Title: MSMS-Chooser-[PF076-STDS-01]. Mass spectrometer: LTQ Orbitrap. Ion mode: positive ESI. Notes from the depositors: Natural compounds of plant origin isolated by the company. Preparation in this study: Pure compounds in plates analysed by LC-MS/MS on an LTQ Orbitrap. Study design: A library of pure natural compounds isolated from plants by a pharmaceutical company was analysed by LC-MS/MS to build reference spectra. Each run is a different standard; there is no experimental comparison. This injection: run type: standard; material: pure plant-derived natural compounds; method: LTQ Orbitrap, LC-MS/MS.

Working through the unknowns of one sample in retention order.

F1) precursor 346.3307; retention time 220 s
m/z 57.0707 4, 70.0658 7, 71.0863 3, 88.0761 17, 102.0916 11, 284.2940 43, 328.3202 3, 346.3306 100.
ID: Tentatively 2-[2-(2-hydroxyethoxy)ethyl-tetradecylamino]ethanol, CCCCCCCCCCCCCCN(CCO)CCOCCO or a related isomer (C20H43NO3, [M+H]+). Class: Organonitrogen compounds.
Candidates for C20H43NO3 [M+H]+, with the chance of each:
  2-[2-(2-hydroxyethoxy)ethyl-tetradecylamino]ethanol, CCCCCCCCCCCCCCN(CCO)CCOCCO (0.61)
  something else (0.39)
Peak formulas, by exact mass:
  m/z 57.0707 C4H9+
  m/z 70.0658 C4H8N+
  m/z 71.0863 C5H11+
  m/z 88.0761 C4H10NO+
  m/z 102.0916 C5H12NO+
  m/z 284.2940 C18H38NO+ loss of C2H6O2
  m/z 328.3202 C20H42NO2+ loss of H2O
  m/z 346.3306 precursor

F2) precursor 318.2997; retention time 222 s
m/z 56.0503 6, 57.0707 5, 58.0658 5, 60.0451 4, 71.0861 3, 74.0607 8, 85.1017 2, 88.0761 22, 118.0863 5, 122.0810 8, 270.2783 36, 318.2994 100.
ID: Tentatively N,N-bis(2-hydroxyethyl)tetradecan-1-amine oxide, CCCCCCCCCCCCCC[N+]([O-])(CCO)CCO or a related isomer (C18H39NO3, [M+H]+). Class: Organonitrogen compounds.
Candidates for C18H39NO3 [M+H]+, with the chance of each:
  N,N-bis(2-hydroxyethyl)tetradecan-1-amine oxide, CCCCCCCCCCCCCC[N+]([O-])(CCO)CCO (0.68)
  something else (0.32)
Peak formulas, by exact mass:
  m/z 56.0503 C3H6N+
  m/z 57.0707 C4H9+
  m/z 58.0658 C3H8N+
  m/z 60.0451 C2H6NO+
  m/z 71.0861 C5H11+
  m/z 74.0607 C3H8NO+
  m/z 85.1017 C6H13+
  m/z 88.0761 C4H10NO+
  m/z 118.0863 C5H12NO2+
  m/z 122.0810 C4H12NO3+ loss of C14H28
  m/z 270.2783 C17H36NO+ loss of CH4O2
  m/z 318.2994 precursor

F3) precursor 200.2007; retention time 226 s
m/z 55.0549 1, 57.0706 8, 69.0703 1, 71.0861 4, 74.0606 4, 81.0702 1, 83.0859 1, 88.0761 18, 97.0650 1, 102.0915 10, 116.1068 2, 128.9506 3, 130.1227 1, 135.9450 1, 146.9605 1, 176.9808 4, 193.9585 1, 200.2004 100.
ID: [M+H]+ of C12H25NO; probably Dodecanamide, CCCCCCCCCCCC(N)=O or a near isomer. Class: Fatty Acyls.
Candidates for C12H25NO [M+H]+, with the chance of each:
  Dodecanamide, CCCCCCCCCCCC(N)=O (0.75)
  something else (0.25)
Peak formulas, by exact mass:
  m/z 55.0549 C4H7+ loss of C8H19NO
  m/z 57.0706 C4H9+ loss of C8H17NO
  m/z 69.0703 C5H9+ loss of C7H17NO
  m/z 71.0861 C5H11+ loss of C7H15NO
  m/z 74.0606 C3H8NO+ loss of C9H18
  m/z 81.0702 C6H9+ loss of C6H17NO
  m/z 83.0859 C6H11+ loss of C6H15NO
  m/z 88.0761 C4H10NO+ loss of C8H16
  m/z 97.0650 C6H9O+ loss of C6H17N
  m/z 102.0915 C5H12NO+ loss of C7H14
  m/z 116.1068 C6H14NO+ loss of C6H12
  m/z 130.1227 C7H16NO+ loss of C5H10
  m/z 200.2004 precursor

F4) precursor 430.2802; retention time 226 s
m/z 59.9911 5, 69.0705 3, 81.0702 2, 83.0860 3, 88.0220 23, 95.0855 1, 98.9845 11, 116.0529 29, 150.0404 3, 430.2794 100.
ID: Small ions: 83.0860 C6H11+, 81.0702 C6H9+, 69.0705 C5H9+. Formula: undetermined. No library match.

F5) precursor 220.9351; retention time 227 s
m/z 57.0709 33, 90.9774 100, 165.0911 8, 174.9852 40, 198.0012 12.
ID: Reads as inorganic or metal-containing ion.

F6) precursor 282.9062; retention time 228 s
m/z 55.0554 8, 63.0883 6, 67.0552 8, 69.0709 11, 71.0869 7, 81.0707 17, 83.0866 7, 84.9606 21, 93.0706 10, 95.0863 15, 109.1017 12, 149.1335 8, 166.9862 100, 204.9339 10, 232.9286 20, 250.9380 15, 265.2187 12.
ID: Reads as inorganic or metal-containing ion. This scan alone may not settle the call.

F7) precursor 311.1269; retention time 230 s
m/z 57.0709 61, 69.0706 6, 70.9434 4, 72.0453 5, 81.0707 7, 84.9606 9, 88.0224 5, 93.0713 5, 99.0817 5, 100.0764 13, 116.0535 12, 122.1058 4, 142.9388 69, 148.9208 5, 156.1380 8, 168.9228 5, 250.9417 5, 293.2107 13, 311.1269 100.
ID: Best ion formula, uncertain: C19H19O4+. The call may need more than this one scan.

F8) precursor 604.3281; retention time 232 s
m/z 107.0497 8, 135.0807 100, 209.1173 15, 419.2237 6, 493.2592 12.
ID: Likely CC(C)(c1ccc(O)cc1)c1ccc(OCC(O)COc2ccc(C(C)(C)c3ccc(OCC(O)CO)cc3)cc2)cc1 (C36H42O7, [M+NH4]+). Class: Benzene and substituted derivatives.
Candidates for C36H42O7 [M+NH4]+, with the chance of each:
  CC(C)(c1ccc(O)cc1)c1ccc(OCC(O)COc2ccc(C(C)(C)c3ccc(OCC(O)CO)cc3)cc2)cc1 (0.75)
  CC(C)(c1ccc(OCC(O)CO)cc1)c1ccc(Oc2ccc(C(C)(C)c3ccc(OCC(O)CO)cc3)cc2)cc1 (0.04)
  something else (0.21)
Peak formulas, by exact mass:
  m/z 107.0497 C7H7O+
  m/z 135.0807 C9H11O+
  m/z 209.1173 C12H17O3+
  m/z 419.2237 C27H31O4+ loss of C9H15NO3
  m/z 493.2592 C30H37O6+ loss of C6H9NO

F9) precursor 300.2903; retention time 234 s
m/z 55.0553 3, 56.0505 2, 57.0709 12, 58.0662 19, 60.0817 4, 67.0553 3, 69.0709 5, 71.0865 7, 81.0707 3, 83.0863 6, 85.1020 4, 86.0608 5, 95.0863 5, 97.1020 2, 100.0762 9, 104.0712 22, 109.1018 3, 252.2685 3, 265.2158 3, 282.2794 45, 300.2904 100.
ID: Tentatively the lipid SPB 18:1;O2 (C18H37NO2, [M+H]+). This scan alone may not settle the call.
Peak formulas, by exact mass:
  m/z 55.0553 C4H7+
  m/z 56.0505 C3H6N+
  m/z 57.0709 C4H9+
  m/z 58.0662 C3H8N+
  m/z 60.0817 C3H10N+
  m/z 67.0553 C5H7+
  m/z 69.0709 C5H9+
  m/z 71.0865 C5H11+
  m/z 81.0707 C6H9+
  m/z 83.0863 C6H11+
  m/z 85.1020 C6H13+
  m/z 86.0608 C4H8NO+
  m/z 95.0863 C7H11+
  m/z 97.1020 C7H13+
  m/z 100.0762 C5H10NO+
  m/z 104.0712 C4H10NO2+ loss of C14H28
  m/z 109.1018 C8H13+ loss of C10H25NO2
  m/z 252.2685 C17H34N+ loss of CH4O2
  m/z 282.2794 C18H36NO+ loss of H2O
  m/z 300.2904 precursor

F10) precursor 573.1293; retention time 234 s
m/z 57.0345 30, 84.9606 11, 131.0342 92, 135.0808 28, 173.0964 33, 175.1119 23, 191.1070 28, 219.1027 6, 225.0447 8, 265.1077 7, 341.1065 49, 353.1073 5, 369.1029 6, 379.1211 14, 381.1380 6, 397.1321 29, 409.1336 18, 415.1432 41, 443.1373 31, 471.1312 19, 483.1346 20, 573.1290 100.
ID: Small ions: 57.0345 C3H5O+. Formula candidates: C27H25O14+ (score 0.11, explains 94%). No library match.

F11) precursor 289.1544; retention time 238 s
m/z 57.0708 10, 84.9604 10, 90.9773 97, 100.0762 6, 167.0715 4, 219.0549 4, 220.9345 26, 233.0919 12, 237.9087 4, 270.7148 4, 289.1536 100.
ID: Reads as inorganic or metal-containing ion.

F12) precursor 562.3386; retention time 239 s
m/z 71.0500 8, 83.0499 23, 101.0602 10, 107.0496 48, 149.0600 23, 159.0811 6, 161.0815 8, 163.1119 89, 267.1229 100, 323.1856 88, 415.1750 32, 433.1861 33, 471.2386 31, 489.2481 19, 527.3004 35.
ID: Likely CC(C)(C)c1cc(CCC(=O)OCC(CO)(CO)COC(=O)CCc2ccc(O)c(C(C)(C)C)c2)ccc1O (C31H44O8, [M+NH4]+).
Candidates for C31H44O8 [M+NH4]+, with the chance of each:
  CC(C)(C)c1cc(CCC(=O)OCC(CO)(CO)COC(=O)CCc2ccc(O)c(C(C)(C)C)c2)ccc1O (0.71)
  something else (0.29)
Peak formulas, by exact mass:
  m/z 71.0500 C4H7O+
  m/z 83.0499 C5H7O+
  m/z 101.0602 C5H9O2+
  m/z 107.0496 C7H7O+ hydroxybenzyl
  m/z 149.0600 C9H9O2+
  m/z 159.0811 C11H11O+
  m/z 161.0815 C7H13O4+
  m/z 163.1119 C11H15O+
  m/z 267.1229 C14H19O5+
  m/z 323.1856 C18H27O5+
  m/z 433.1861 C23H29O8+ loss of C8H19N
  m/z 489.2481 C27H37O8+ loss of C4H11N
  m/z 527.3004 C31H43O7+ loss of H2O + NH3

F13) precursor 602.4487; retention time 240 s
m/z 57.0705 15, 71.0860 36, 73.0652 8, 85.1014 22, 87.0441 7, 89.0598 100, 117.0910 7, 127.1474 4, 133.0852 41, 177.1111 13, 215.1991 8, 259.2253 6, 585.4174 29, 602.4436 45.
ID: Tentatively CCCCCCCCCOCCOCCOCCOCCOCCOCCOCCOCCOCCOCCO (C29H60O11, [M+NH4]+). Class: Organooxygen compounds.
Candidates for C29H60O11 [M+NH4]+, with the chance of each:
  CCCCCCCCCOCCOCCOCCOCCOCCOCCOCCOCCOCCOCCO (0.60)
  something else (0.40)
Peak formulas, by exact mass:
  m/z 57.0705 C4H9+
  m/z 71.0860 C5H11+
  m/z 73.0652 C4H9O+
  m/z 85.1014 C6H13+
  m/z 87.0441 C4H7O2+
  m/z 89.0598 C4H9O2+
  m/z 117.0910 C6H13O2+
  m/z 127.1474 C9H19+
  m/z 133.0852 C6H13O3+
  m/z 602.4436 precursor

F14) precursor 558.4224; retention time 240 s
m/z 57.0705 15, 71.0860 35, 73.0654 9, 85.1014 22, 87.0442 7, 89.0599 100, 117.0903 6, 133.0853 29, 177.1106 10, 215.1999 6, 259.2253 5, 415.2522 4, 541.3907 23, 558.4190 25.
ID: Tentatively CCCCCCCCCOCCOCCOCCOCCOCCOCCOCCOCCOCCO (C27H56O10, [M+NH4]+). Class: Organooxygen compounds.
Candidates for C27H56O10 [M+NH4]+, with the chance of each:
  CCCCCCCCCOCCOCCOCCOCCOCCOCCOCCOCCOCCO (0.54)
  something else (0.46)
Peak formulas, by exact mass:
  m/z 57.0705 C4H9+
  m/z 71.0860 C5H11+
  m/z 73.0654 C4H9O+
  m/z 85.1014 C6H13+
  m/z 87.0442 C4H7O2+
  m/z 89.0599 C4H9O2+
  m/z 117.0903 C6H13O2+
  m/z 133.0853 C6H13O3+
  m/z 215.1999 C13H27O2+
  m/z 415.2522 C18H39O10+ loss of C9H21N
  m/z 558.4190 precursor

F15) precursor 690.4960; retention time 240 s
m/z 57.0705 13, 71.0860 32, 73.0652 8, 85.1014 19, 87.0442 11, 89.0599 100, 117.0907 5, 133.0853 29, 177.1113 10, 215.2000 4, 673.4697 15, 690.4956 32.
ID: Tentatively CCCCCCCCCOCCOCCOCCOCCOCCOCCOCCOCCOCCOCCOCCOCCO (C33H68O13, [M+NH4]+). Class: Organooxygen compounds.
Candidates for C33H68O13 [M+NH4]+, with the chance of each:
  CCCCCCCCCOCCOCCOCCOCCOCCOCCOCCOCCOCCOCCOCCOCCO (0.53)
  something else (0.47)
Peak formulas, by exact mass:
  m/z 57.0705 C4H9+
  m/z 71.0860 C5H11+
  m/z 73.0652 C4H9O+
  m/z 85.1014 C6H13+
  m/z 87.0442 C4H7O2+
  m/z 89.0599 C4H9O2+
  m/z 117.0907 C6H13O2+
  m/z 133.0853 C6H13O3+
  m/z 177.1113 C8H17O4+
  m/z 215.2000 C13H27O2+
  m/z 690.4956 precursor
